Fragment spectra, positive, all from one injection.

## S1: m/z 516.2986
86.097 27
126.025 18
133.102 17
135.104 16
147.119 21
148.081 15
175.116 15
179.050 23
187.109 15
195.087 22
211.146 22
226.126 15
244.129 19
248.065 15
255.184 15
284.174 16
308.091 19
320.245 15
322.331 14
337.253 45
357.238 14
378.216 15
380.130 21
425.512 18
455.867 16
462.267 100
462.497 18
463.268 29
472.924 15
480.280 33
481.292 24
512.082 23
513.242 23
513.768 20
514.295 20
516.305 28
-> Composition C26H46NO7S+; not identified further. Retention time: 280 s.

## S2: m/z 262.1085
117.071 3
128.064 5
129.073 3
168.980 3
174.094 5
193.002 3
198.090 3
216.069 6
216.103 100 C13H14NO2+ loss of CH2O2
217.104 12
223.045 4
262.109 17 precursor
-> Best ion formula, uncertain: C14H16NO4+. This scan alone may not settle the call. Confidence 0.76. Retention time: 282 s.

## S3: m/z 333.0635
81.073 4
115.037 3 C3H8NaO3+
117.059 3 C8H7N+•
117.069 3
123.060 3
147.119 2
149.058 14 C7H10NaO2+
174.103 2 C10H12N3+
197.097 3
198.910 3
213.113 2 C10H14N4Na+
232.989 2
240.045 3 C9H10N3O3S+ loss of C3H4NNaO
245.000 3 C9H6N2NaO3S+ loss of C3H8N2O
252.979 4
254.122 4
269.125 5
289.092 4 C11H14N4NaO4+ loss of CS
303.085 2
315.074 3
315.148 3
315.176 3
331.211 2
331.254 3
333.061 100 precursor
-> [M+Na]+ of C12H14N4O4S, probably Sulfadimethoxine, COc1cc(NS(=O)(=O)c2ccc(N)cc2)nc(OC)n1. Class: Benzene and substituted derivatives. This ion alone may not settle the call. Confidence 0.74. Retention time: 291 s.

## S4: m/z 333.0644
97.026 10 C3H6NaO2+
116.043 7
122.023 9 C6H4NO2+
131.088 8
137.046 9 C5H5N4O+
149.056 24 C4H9N2O4+
155.034 8
164.041 7 C8H8N2S+•
166.075 9
168.980 10
177.103 7 C10H13N2O+
209.037 7
227.058 6
239.018 5
259.066 8 C12H11N4OS+ loss of H3NaO3
271.064 8 C11H12N4NaOS+ loss of CH2O3
277.011 5
283.075 13
285.124 5
285.221 8
286.109 8
287.140 6
288.107 8
331.089 7
333.062 100 precursor
-> [M+Na]+ of C12H14N4O4S, probably Sulfadimethoxine, COc1cc(NS(=O)(=O)c2ccc(N)cc2)nc(OC)n1. Class: Benzene and substituted derivatives. This ion alone may not settle the call. Confidence 0.73. Retention time: 292 s.

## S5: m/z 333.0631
105.034 7 C7H5O+
130.975 12
130.999 9
148.002 6
149.060 100 C9H9O2+
150.065 6
151.017 5
155.081 13 C7H11N2O2+
157.068 7 C8H13OS+
159.125 11
161.136 4
177.009 8
177.956 5
218.110 8
225.167 6
229.125 8
303.012 7
308.672 11
314.210 6
315.194 8
329.015 7
331.218 9
333.062 44 precursor
-> Tentatively Sulfadimethoxine, COc1cc(NS(=O)(=O)c2ccc(N)cc2)nc(OC)n1 or a related isomer (C12H14N4O4S, [M+Na]+). This ion alone may not settle the call. Confidence 0.57. Retention time: 293 s.

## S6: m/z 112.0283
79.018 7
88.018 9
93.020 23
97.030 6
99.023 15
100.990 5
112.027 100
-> No confident match or formula. Retention time: 296 s.

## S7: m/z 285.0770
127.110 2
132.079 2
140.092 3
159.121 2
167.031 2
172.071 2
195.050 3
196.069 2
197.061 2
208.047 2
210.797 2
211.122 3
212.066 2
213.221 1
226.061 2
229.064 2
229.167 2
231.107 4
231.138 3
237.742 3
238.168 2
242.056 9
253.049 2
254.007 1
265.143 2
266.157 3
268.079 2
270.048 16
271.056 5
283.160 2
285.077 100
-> C16H13O5+; most likely C16H12O5 as [M+H]+. No structure assigned. Retention time: 301 s.

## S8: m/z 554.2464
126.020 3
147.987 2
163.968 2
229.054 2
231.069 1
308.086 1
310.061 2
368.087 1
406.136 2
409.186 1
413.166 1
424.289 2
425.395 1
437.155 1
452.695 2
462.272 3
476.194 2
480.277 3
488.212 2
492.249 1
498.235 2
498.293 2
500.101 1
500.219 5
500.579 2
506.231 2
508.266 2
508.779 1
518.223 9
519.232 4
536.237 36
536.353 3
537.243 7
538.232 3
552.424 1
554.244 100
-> Mass differences fit H2O to 536.237, 2 H2O to 518.223. Retention time: 304 s.

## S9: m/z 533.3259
126.022 46 C2H8NO3S+
128.020 7 CH6NO6+
135.117 5 C10H15+
147.120 4 C8H19S+
148.003 12
149.135 6
159.117 7 C12H15+
161.134 6 C12H17+
163.114 4
173.138 5
175.113 6 C12H15O+
175.147 4
199.149 8 C15H19+
208.062 8 C10H10NO4+
213.165 4 C16H21+
215.145 5 C15H19O+
225.166 5
314.143 4 C15H24NO4S+
319.235 5
337.252 21
338.256 10
355.259 18 C19H35N2O4+
462.271 34 C26H40NO4S+ loss of H9NO3
463.269 10
480.279 100 C26H42NO5S+ loss of 2 H2O + NH3
481.281 26
482.283 4
498.293 29 C26H44NO6S+ loss of H2O + NH3
499.251 7
499.285 8 C25H43N2O6S+ loss of CH6O
500.284 5
502.263 4
508.261 4
516.297 15 C26H46NO7S+ loss of NH3
518.222 17
519.223 5
-> Tentatively taurohyocholic acid, CC(CCC(=O)NCCS(=O)(=O)O)C1CCC2C3C(O)C(O)C4CC(O)CCC4(C)C3CCC12C or a related isomer (C26H45NO7S, [M+NH4]+). Class: Steroids and steroid derivatives. Confidence 0.56. Retention time: 305 s.
Possible structures for C26H45NO7S [M+NH4]+ (probability): 0.12 taurohyocholic acid, CC(CCC(=O)NCCS(=O)(=O)O)C1CCC2C3C(O)C(O)C4CC(O)CCC4(C)C3CCC12C | 0.88 not listed

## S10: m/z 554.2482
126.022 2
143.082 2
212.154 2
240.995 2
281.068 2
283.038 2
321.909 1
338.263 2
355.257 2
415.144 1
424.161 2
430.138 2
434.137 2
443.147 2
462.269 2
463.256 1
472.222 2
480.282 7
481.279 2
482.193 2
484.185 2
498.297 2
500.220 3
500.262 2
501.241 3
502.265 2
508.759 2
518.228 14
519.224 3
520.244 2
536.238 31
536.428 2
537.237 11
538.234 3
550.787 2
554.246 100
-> Mass differences fit H2O to 536.238, 2 H2O to 518.228. Retention time: 305 s.

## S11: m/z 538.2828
126.022 11 C2H8NO3S+
128.016 3
148.005 78 C2H7NNaO3S+
149.003 3
197.135 3
395.259 7
411.251 5
412.252 6
413.268 6
462.264 7 C24H41NNaO4S+ loss of C2H4O3
480.278 6
480.941 3
482.286 6
484.256 6
485.250 2
498.290 3
499.248 6
499.760 7
500.212 7
500.239 5
502.259 26
503.263 6
508.258 2
508.753 4
509.262 3
518.241 9
518.296 3
519.225 3
520.273 12 C26H43NNaO6S+ loss of H2O
521.267 5
536.262 28
538.282 100 precursor
-> [M+Na]+ of C26H45NO7S; probably Taurocholic acid, CC(CCC(=O)NCCS(=O)(=O)O)C1CCC2C3C(O)CC4CC(O)CCC4(C)C3CC(O)C12C or a near isomer. Confidence 0.72. Retention time: 310 s.
Possible structures for C26H45NO7S [M+Na]+ (probability): 0.16 taurohyocholic acid, CC(CCC(=O)NCCS(=O)(=O)O)C1CCC2C3C(O)C(O)C4CC(O)CCC4(C)C3CCC12C | 0.12 Taurocholic acid, CC(CCC(=O)NCCS(=O)(=O)O)C1CCC2C3C(O)CC4CC(O)CCC4(C)C3CC(O)C12C | 0.04 CC(CCC(=O)NCCS(=O)(=O)O)C1CCC2C3CC(O)C4CC(O)CCC4(C)C3CC(O)C12C | 0.03 CC(CCC(=O)NCCS(=O)(=O)O)C1CCC2C3C(O)CC4CC(O)CCC4(C)C3C(O)CC12C | 0.65 not listed

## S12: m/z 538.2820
126.022 11 C2H8NO3S+
135.114 3
148.004 75
174.137 3
175.150 3 C13H19+
199.149 4 C15H19+
337.253 4
355.264 7
393.245 4
395.256 5
411.252 16
412.262 6
413.262 7
462.265 4
464.273 3
480.274 6 C24H43NNaO5S+ loss of C2H2O2
481.268 15
482.291 7
484.254 6
490.755 4
498.279 3
499.255 12
500.218 6
500.245 4
502.262 25
503.208 4
503.268 6
508.763 4
518.251 10
519.226 5
520.270 22 C26H43NNaO6S+ loss of H2O
521.259 6 C26H42NaO7S+ loss of NH3
523.273 4
536.257 44
536.352 4
538.280 100 precursor
-> Tentatively taurohyocholic acid, CC(CCC(=O)NCCS(=O)(=O)O)C1CCC2C3C(O)C(O)C4CC(O)CCC4(C)C3CCC12C or a related isomer (C26H45NO7S, [M+Na]+). Confidence 0.55. Retention time: 312 s.
Possible structures for C26H45NO7S [M+Na]+ (probability): 0.08 CC(CCC(=O)O)C1CCC2C3C(O)CC4CC(NCCS(=O)(=O)O)CCC4(C)C3CC(O)C12C | 0.06 taurohyocholic acid, CC(CCC(=O)NCCS(=O)(=O)O)C1CCC2C3C(O)C(O)C4CC(O)CCC4(C)C3CCC12C | 0.86 not listed

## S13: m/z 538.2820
126.024 6
148.005 63 C2H7NNaO3S+
196.129 3
215.145 4 C15H19O+
337.251 7
376.277 3
393.239 3
395.253 7
411.250 18
412.257 4
413.267 5 C24H38NaO4+
462.276 4
480.277 4
481.264 11
482.284 9
484.249 4
485.250 5
486.262 3
493.235 3
499.752 4
500.209 3
500.237 3
500.302 3
502.263 16
503.260 5
508.256 4
508.773 5
517.264 4
518.220 11
518.250 10
518.760 3
520.272 10 C26H43NNaO6S+ loss of H2O
521.280 4
535.313 3
536.265 37
538.280 100 precursor
-> [M+Na]+ of C26H45NO7S; probably Taurocholic acid, CC(CCC(=O)NCCS(=O)(=O)O)C1CCC2C3C(O)CC4CC(O)CCC4(C)C3CC(O)C12C or a near isomer. Confidence 0.72. Retention time: 314 s.
Possible structures for C26H45NO7S [M+Na]+ (probability): 0.16 taurohyocholic acid, CC(CCC(=O)NCCS(=O)(=O)O)C1CCC2C3C(O)C(O)C4CC(O)CCC4(C)C3CCC12C | 0.12 Taurocholic acid, CC(CCC(=O)NCCS(=O)(=O)O)C1CCC2C3C(O)CC4CC(O)CCC4(C)C3CC(O)C12C | 0.04 CC(CCC(=O)NCCS(=O)(=O)O)C1CCC2C3CC(O)C4CC(O)CCC4(C)C3CC(O)C12C | 0.03 CC(CCC(=O)NCCS(=O)(=O)O)C1CCC2C3C(O)CC4CC(O)CCC4(C)C3C(O)CC12C | 0.65 not listed

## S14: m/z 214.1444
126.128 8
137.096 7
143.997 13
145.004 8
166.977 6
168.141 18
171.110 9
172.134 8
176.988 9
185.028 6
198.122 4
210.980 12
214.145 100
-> Best ion formula, uncertain: C11H20NO3+. Retention time: 316 s.

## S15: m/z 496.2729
126.022 68 C2H8NO3S+
131.085 4 C10H11+
145.100 5
147.116 10 C11H15+
155.088 4
159.117 13 C12H15+
163.113 4 C11H15O+
169.103 5
171.119 8
173.135 10 C10H21S+
183.119 4
185.097 5 C13H13O+
185.137 6 C11H21S+
186.135 5
199.150 9 C15H19+
208.063 5 C7H14NO4S+
213.127 4 C15H17O+
213.164 5 C16H21+
229.164 4 C13H25OS+
241.159 4 C17H21O+
316.159 4 C15H26NO4S+
335.238 16 C24H31O+
336.246 6
337.253 8 C24H33O+
353.248 15 C24H33O2+
371.261 8
372.270 4
460.208 5
460.254 23 C26H38NO4S+ loss of 2 H2O
461.257 7
462.268 28
478.262 33 C26H40NO5S+ loss of H2O
479.264 7
480.280 36
481.278 9
496.275 100 precursor
-> C26H42NO6S+; most likely C26H41NO6S as [M+H]+. No structure assigned. Class: Steroids and steroid derivatives. Confidence 0.87. Retention time: 317 s.
Possible structures for C26H41NO6S [M+H]+ (probability): 0.10 CC(CCC(=O)NCCS(=O)(=O)O)C1CCC2C3CCC4CC(=O)CCC4(C)C3=CC(O)C12C (in silico) | 0.04 CC(CCC(=O)NCCS(=O)(=O)O)C1CCC2C3C(=O)C=C4CC(O)CCC4(C)C3CCC12C (in silico) | 0.04 CC(CCC(=O)NCCS(=O)(=O)O)C1CCC2C3=C(C(=O)CC21C)C1(C)CCC(O)CC1CC3 (in silico) | 0.82 not listed

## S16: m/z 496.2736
126.022 64 C2H8NO3S+
131.086 5 C10H11+
133.101 7 C10H13+
135.118 6 C10H15+
144.093 4
145.103 6
147.115 4
157.100 7 C12H13+
159.119 13
171.120 7 C10H19S+
175.114 4
183.120 5 C11H19S+
187.154 3
197.137 4 C12H21S+
208.065 5 C7H14NO4S+
209.134 3 C16H17+
211.146 4
213.164 6 C16H21+
239.182 5 C15H27S+
288.125 6
317.225 6 C24H29+
335.238 20 C24H31O+
336.239 4
337.249 5
353.255 11 C20H35NO4+•
354.251 6
355.262 4 C24H35O2+
371.256 8 C24H35O3+
460.253 25 C26H38NO4S+ loss of 2 H2O
462.267 14
464.279 6
478.206 4
478.259 22
479.262 9
480.275 9
496.273 100 precursor
-> C26H42NO6S+; most likely C26H41NO6S as [M+H]+. No structure assigned. Confidence 0.89. Retention time: 320 s.
Possible structures for C26H41NO6S [M+H]+ (probability): 0.10 CC(CCC(=O)NCCS(=O)(=O)O)C1CCC2C3CCC4CC(=O)CCC4(C)C3=CC(O)C12C (in silico) | 0.04 CC(CCC(=O)NCCS(=O)(=O)O)C1CCC2C3C(=O)C=C4CC(O)CCC4(C)C3CCC12C (in silico) | 0.04 CC(CCC(=O)NCCS(=O)(=O)O)C1CCC2C3=C(C(=O)CC21C)C1(C)CCC(O)CC1CC3 (in silico) | 0.82 not listed

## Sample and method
Organism: Mus musculus
Instrument: maXis
This injection: treatment: poly I:C, no Streptococcus; material: liver
Project: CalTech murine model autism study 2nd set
